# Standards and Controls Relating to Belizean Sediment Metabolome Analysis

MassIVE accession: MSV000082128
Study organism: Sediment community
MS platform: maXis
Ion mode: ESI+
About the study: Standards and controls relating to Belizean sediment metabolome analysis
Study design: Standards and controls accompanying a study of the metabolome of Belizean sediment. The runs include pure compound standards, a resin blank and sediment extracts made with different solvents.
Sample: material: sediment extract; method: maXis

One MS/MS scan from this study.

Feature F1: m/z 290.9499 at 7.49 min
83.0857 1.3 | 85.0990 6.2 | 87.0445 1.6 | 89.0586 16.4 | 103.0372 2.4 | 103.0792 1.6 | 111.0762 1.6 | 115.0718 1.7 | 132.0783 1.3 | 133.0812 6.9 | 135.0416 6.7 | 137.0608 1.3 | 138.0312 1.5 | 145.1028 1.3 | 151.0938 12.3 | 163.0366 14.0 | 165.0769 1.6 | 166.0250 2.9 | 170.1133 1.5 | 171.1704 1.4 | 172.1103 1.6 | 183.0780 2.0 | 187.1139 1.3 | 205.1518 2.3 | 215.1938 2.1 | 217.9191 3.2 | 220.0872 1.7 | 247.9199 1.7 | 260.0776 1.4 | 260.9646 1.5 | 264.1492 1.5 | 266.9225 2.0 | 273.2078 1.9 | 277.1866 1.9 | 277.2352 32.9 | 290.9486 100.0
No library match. No confident formula. By mass alone: 89.0586 C4H9O2+. Possible markers: 89.0586 (polyethylene glycol unit).
